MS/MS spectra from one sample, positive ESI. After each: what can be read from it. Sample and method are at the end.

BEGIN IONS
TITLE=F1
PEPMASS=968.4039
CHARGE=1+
91.0543 4
119.0493 10 C8H7O+
145.0285 3
147.0442 100 C9H7O2+
148.0474 9
175.0391 10 C10H7O3+
177.0548 12 C10H9O3+
203.1180 4 C12H15N2O+
204.1022 36 C12H14NO2+
205.1054 4
207.0654 31 C11H11O4+
208.0691 4
218.1183 3
274.1915 4 C16H24N3O+
366.1548 4
436.2453 3
437.2406 3
454.2538 5
600.2927 3
968.4022 14 precursor
END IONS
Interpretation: Best ion formula, uncertain: C48H62N3O18+. Estimated probability 0.56. Retention 2.4 min.

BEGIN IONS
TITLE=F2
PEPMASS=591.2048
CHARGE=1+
87.0441 9 C4H7O2+
89.0598 39 C4H9O2+
103.0389 18 C4H7O3+
103.0763 5 C5H11O2+
113.0222 6
127.0397 2 C6H7O3+
133.0860 20 C6H13O3+
147.0461 7
162.0571 7
177.0571 14
177.1145 5
185.0420 11 C6H10NaO5+
201.0397 5 C8H9O6+
203.0541 3
231.1417 7
232.0705 25 C11H13NaO4+•
233.0788 3 C11H14NaO4+
365.1258 2 C18H21O8+
381.1225 5
407.1370 2
502.2387 5
591.2049 100 precursor
END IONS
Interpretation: Ion C27H36NaO13+, likely [M+Na]+ of C27H36O13; structure open. Estimated probability 0.98. Retention 2.4 min.
Candidates for C27H36O13 [M+Na]+, with the chance of each: 5% COc1cc(C(O)C(COC2OC(CO)C(O)C(O)C2O)Oc2c(OC)cc(CC=CO)cc2OC)ccc1O; 5% Guaiacylglycerol beta-sinapyl ether 7-O-glucoside, COc1cc(C(OC2OC(CO)C(O)C(O)C2O)C(CO)Oc2c(OC)cc(C=CCO)cc2OC)ccc1O; 90% not listed

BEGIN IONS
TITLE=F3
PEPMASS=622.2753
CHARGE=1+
89.0597 2
147.0442 4
162.0548 3
297.1560 2
443.1959 2
460.2206 20 C25H31N3NaO4+ (C6H10O5 lost)
461.2241 7
472.2182 4
502.2314 100
503.2344 36
504.2386 4
586.2535 4
622.2744 39 precursor
END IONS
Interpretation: Ion C31H41N3NaO9+, likely [M+Na]+ of C31H41N3O9; structure open. This ion alone may not settle the call. Estimated probability 0.90. Retention 2.4 min.

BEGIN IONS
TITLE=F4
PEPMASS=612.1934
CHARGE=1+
81.0337 4 C5H5O+
85.0285 2
97.0287 2
109.0284 4
121.0285 52 C7H5O2+
122.0319 4
127.0389 2
139.0390 3
151.0391 100 C8H7O3+
152.0426 8
169.0497 11 C8H9O4+
177.0547 3
265.0704 10 C13H13O6+
283.0806 3
295.0805 7 C14H15O7+
303.0496 9 C15H11O7+
304.0523 3
313.0912 6 C14H17O8+
447.3463 2
END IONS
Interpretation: Likely COc1cc2ccc1OC1OC(COC(=O)c3ccc(cc3)OC3OC(COC2=O)C(O)C(O)C3O)C(O)C(O)C1O or a close isomer (C27H30O15, [M+NH4]+). Likely class: Tannins. Estimated probability 0.72. Retention 2.5 min.
Candidates for C27H30O15 [M+NH4]+, with the chance of each: 72% COc1cc2ccc1OC1OC(COC(=O)c3ccc(cc3)OC3OC(COC2=O)C(O)C(O)C3O)C(O)C(O)C1O; 28% not listed

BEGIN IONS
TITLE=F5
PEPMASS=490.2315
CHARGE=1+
85.0295 2
86.0973 1 C5H12N+
109.0295 1 C6H5O2+
117.0925 2
118.0956 1
127.0405 2
145.0513 1
147.0457 1
161.0614 1
162.0576 2
163.0615 1
169.0275 1
177.0567 1
199.0367 9 C10H8NaO3+
200.0425 1
309.2306 1
310.2360 2
314.1831 13 C16H25N3NaO2+ (C10H8O3 lost)
315.1922 2
329.1995 2
344.2009 4
490.2313 100 precursor
END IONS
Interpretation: Tentatively COc1cc(C=CC(=O)NCCCN(CCCCN)C(=O)C=Cc2ccc(O)cc2)ccc1O or a related isomer (C26H33N3O5, [M+Na]+). Estimated probability 0.52. Retention 2.5 min.
Candidates for C26H33N3O5 [M+Na]+, with the chance of each: 8% COc1cc(C=CC(=O)N(CCCCN)CCCNC(=O)C=Cc2ccc(O)cc2)ccc1O; 6% COc1cc(C=CC(=O)N(CCCN)CCCCNC(=O)C=Cc2ccc(O)cc2)ccc1O; 5% COc1cc(C=CC(=O)N(CCCCNCCCN)C(=O)C=Cc2ccc(O)cc2)ccc1O (in silico); 4% COc1cc(C=CC(=O)NCCCCN(CCCN)C(=O)C=Cc2ccc(O)cc2)ccc1O; 4% COc1cc(C=CC(=O)NCCCN(CCCCN)C(=O)C=Cc2ccc(O)cc2)ccc1O; 73% not listed

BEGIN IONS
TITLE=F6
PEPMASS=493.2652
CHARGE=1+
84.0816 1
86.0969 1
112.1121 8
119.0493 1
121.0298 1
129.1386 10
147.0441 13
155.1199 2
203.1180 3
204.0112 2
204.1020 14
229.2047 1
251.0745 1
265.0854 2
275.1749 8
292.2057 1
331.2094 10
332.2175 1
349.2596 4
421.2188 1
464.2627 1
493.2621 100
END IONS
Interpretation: Best ion formula, uncertain: C21H42NaO11+. This scan alone may not settle the call. Retention 2.5 min.

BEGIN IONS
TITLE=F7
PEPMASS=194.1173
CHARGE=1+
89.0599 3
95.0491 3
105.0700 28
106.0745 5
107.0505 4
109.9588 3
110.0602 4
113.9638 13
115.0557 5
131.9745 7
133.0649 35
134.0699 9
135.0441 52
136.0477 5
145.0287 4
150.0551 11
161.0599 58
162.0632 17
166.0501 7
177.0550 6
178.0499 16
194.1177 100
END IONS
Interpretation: Ion formula C11H16NO2+; adduct and structure open. Retention 2.5 min.

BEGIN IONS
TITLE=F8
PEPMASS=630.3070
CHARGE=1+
123.1184 17
140.0683 34
145.0287 27 C9H5O2+
146.0623 19
147.0441 65 C9H7O2+
147.1171 24 C11H15+
150.0915 40 C9H12NO+
165.1274 37 C11H17O+
177.0549 100 C10H9O3+
180.1021 52 C10H14NO2+
198.1154 17 C13H14N2+•
204.1023 59 C12H14NO2+
216.1267 18 C13H16N2O+•
234.1131 61 C13H16NO3+
257.1793 37 C17H23NO+•
400.2314 18
468.2477 20 C26H34N3O5+ (C6H10O5 lost)
546.2589 34 C31H36N3O6+ (CH8O4 lost)
547.2736 19
576.2720 47 C32H38N3O7+ (3 H2O lost)
577.2728 20
630.3093 17 precursor
END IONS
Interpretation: Ion C32H44N3O10+, likely [M+H]+ of C32H43N3O10; structure open. Estimated probability 0.82. Retention 2.5 min.

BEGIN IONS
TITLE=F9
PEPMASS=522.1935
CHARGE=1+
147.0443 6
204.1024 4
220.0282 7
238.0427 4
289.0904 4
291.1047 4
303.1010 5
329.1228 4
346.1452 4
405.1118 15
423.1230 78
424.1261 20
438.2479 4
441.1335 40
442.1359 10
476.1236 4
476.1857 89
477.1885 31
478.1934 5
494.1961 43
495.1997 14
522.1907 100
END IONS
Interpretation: Formula candidates: C20H32N3O13+ (score 0.19, explains 79%). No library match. Retention 2.5 min.

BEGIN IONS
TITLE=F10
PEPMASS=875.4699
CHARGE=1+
119.0490 3
147.0441 54 C9H7O2+
148.0473 5
203.1178 8 C12H15N2O+
204.1020 82 C12H14NO2+
205.1054 10
218.1177 6 C13H16NO2+
221.1286 12 C12H17N2O2+
274.1911 12 C16H24N3O+
275.1742 21
276.1780 4
292.2014 67 C16H26N3O2+
293.2047 12
421.2121 5
438.2388 100 C25H32N3O4+
439.2419 30
440.2446 3
END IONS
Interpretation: Best ion formula, uncertain: C50H63N6O8+. Estimated probability 0.67. Retention 2.5 min.

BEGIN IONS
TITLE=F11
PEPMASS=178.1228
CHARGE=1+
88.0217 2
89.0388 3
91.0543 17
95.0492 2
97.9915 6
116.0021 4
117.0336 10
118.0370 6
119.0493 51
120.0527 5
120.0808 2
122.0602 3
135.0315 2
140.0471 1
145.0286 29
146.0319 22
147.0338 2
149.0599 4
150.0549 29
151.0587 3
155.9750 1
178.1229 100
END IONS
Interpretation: Ion formula C11H16NO+; adduct and structure open. Retention 2.5 min.

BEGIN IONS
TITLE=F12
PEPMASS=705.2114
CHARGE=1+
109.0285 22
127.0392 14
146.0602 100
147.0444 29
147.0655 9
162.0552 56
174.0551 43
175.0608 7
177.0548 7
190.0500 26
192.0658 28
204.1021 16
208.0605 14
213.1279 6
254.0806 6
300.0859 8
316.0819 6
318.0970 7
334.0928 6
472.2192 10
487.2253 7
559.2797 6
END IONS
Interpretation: Formula candidates: C27H37N4O18+ (score 0.09, explains 97%). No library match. Retention 2.5 min.

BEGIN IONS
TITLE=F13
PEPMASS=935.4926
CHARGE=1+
145.0284 8 C9H5O2+
147.0442 22 C9H7O2+
177.0548 46 C10H9O3+
178.0581 4
204.1021 32 C12H14NO2+
205.1055 4
221.1290 5 C12H17N2O2+
233.1289 4
234.1126 36 C13H16NO3+
235.1160 5
251.1394 4 C13H19N2O3+
274.1912 5 C16H24N3O+
275.1741 8
292.2015 32 C16H26N3O2+
293.2047 6
304.2015 6 C17H26N3O2+
305.1838 8
322.2125 30 C17H28N3O3+
323.2157 6
438.2385 3
468.2496 100 C26H34N3O5+
469.2525 33
END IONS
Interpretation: Tentatively COc1cc(C=CC(=O)NCCCCN(CCCN)C(=O)C=Cc2ccc(O)cc2)ccc1O or a related isomer (C26H33N3O5, [2M+H]+). This ion alone may not settle the call. Estimated probability 0.51. Retention 2.6 min.

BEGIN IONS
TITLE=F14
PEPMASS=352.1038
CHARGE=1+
81.0344 3
97.0292 3
109.0297 3
120.0809 5 C8H10N+
127.0407 3
147.0443 12 C9H7O2+
162.0552 100 C9H8NO2+ (C7H10O6 lost)
163.0585 12
167.0729 3
177.0570 4
190.0499 19 C10H8NO3+ (C6H10O5 lost)
191.0557 3
191.0715 2
208.0605 10 C10H10NO4+ (C6H8O4 lost)
230.1404 5
END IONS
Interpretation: Best ion formula, uncertain: C16H18NO8+. This scan alone may not settle the call. Estimated probability 0.87. Retention 2.6 min.

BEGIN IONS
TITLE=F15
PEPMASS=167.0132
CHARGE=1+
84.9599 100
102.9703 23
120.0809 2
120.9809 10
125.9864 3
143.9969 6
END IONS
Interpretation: Reads as inorganic or metal-containing ion. Estimated probability 0.80. Retention 2.6 min.

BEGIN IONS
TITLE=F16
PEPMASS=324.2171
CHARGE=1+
86.0966 100 C5H12N+
91.0544 28 C7H7+
105.0700 32 C8H9+
119.0857 15 C9H11+
131.0858 26 C10H11+ (C8H19NO4 lost)
132.1020 65 C6H14NO2+ (C12H16O2 lost)
133.1030 91
134.1064 11
147.0445 13 C9H7O2+ (C9H23NO2 lost)
147.1169 36 C11H15+ (C7H15NO4 lost)
149.0983 13
151.0774 10
151.1120 30 C10H15O+ (C8H15NO3 lost)
163.0392 12 C9H7O3+ (C9H23NO lost)
175.1122 31 C12H15O+ (C6H15NO3 lost)
193.1254 20
221.0967 23
237.0911 24
249.0911 24
260.2015 18 C17H26NO+ (CH2O2 + H2O lost)
265.0903 9
278.2161 14
END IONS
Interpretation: Likely JA-L-Ile, CCC=CCC1C(=O)CCC1CC(=O)NC(C(=O)O)C(C)CC or a close isomer (C18H29NO4, [M+H]+). Likely class: Carboxylic acids and derivatives. Estimated probability 0.88. Retention 2.6 min.
Candidates for C18H29NO4 [M+H]+, with the chance of each: 88% JA-L-Ile, CCC=CCC1C(=O)CCC1CC(=O)NC(C(=O)O)C(C)CC; 3% CCC=CCC1C(=O)CCC1CC(=O)NC(CC(C)C)C(=O)O; 9% not listed

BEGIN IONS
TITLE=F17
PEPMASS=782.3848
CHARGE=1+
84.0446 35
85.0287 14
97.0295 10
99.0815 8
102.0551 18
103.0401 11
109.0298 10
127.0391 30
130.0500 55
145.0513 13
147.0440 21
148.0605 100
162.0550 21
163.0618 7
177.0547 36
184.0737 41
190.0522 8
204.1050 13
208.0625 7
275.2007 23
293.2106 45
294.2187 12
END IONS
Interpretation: Fragments with one fitting formula: 130.0500 C5H8NO3+, 102.0551 C4H8NO2+, 99.0815 C6H11O+, 97.0295 C5H5O2+, 85.0287 C4H5O2+, 84.0446 C4H6NO+. Formula: undetermined. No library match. Retention 2.6 min.

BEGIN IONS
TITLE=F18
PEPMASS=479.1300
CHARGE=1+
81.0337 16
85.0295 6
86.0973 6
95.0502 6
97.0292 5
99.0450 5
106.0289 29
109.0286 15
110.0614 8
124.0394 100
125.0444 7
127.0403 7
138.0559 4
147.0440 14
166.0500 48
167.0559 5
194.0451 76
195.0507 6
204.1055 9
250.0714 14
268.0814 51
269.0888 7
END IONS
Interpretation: Fragments with one fitting formula: 99.0450 C5H7O2+, 97.0292 C5H5O2+, 95.0502 C6H7O+, 86.0973 C5H12N+, 85.0295 C4H5O2+. Formula: undetermined. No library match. Retention 2.6 min.

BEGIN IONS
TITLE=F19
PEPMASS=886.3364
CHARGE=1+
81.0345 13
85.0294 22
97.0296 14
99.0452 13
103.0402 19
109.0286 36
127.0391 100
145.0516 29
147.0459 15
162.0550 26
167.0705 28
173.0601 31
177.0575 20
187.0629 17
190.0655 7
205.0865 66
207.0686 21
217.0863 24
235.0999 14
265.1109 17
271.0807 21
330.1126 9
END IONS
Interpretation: Fragments with one fitting formula: 99.0452 C5H7O2+, 85.0294 C4H5O2+, 81.0345 C5H5O+. Formula: undetermined. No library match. Retention 2.6 min.

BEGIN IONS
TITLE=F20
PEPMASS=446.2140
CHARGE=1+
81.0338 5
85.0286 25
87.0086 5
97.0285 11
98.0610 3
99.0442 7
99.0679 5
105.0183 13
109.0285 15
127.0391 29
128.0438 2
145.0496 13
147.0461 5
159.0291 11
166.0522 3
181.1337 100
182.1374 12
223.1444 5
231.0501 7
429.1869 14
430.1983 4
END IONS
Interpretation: Mass differences fit NH3 to 429.1869. Formula candidates: C19H32N3O9+ (score 0.85, explains 88%). Assuming C19H32N3O9+: fragment formulas: 429.1869 C19H29N2O9+, 231.0501 C9H11O7+, 223.1444 C12H19N2O2+, 181.1337 C10H17N2O+, 159.0291 C6H7O5+, 145.0496 C6H9O4+, 127.0391 C6H7O3+, 109.0285 C6H5O2+, 105.0183 C3H5O4+, 99.0442 C5H7O2+, 97.0285 C5H5O2+, 87.0086 C3H3O3+, 85.0286 C4H5O2+, 81.0338 C5H5O+. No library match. Retention 2.7 min.

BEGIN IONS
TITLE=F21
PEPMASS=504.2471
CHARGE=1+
86.0966 5 C5H12N+
120.0809 100 C8H10N+
121.0843 7
127.0402 2
131.0507 3
147.0460 2
163.0413 2
177.0569 3
217.1007 3
245.0958 4
294.1484 3
342.1215 3
346.1456 2
374.1345 4 C21H21NNaO4+ (C6H14N2O lost)
441.2138 15 C26H30N2NaO3+ (CH5NO2 lost)
442.2175 4
459.2246 10 C26H32N2NaO4+ (CH3NO lost)
460.2337 3
487.2271 3
504.2472 34 precursor
END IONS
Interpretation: Best ion formula, uncertain: C27H35N3NaO5+. This ion alone may not settle the call. Estimated probability 0.67. Retention 2.7 min.

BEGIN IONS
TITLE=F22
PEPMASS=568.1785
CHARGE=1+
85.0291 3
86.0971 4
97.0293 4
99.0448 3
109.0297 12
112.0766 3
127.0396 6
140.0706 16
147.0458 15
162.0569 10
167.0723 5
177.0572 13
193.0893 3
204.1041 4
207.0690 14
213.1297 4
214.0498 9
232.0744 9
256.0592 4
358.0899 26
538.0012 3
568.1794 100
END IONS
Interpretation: Fragments with one fitting formula: 127.0396 C6H7O3+, 112.0766 C6H10NO+, 99.0448 C5H7O2+, 97.0293 C5H5O2+, 86.0971 C5H12N+, 85.0291 C4H5O2+. Formula: undetermined. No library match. Retention 2.7 min.

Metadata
Organism: Zea mays
Instrument: Q-Exactive
Preparation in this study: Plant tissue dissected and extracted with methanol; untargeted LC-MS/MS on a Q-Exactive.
Material: corn plant tissue
Treatment: untreated control
Extract: methanol
Project: Corn-Bacillus Interaction V
Accession: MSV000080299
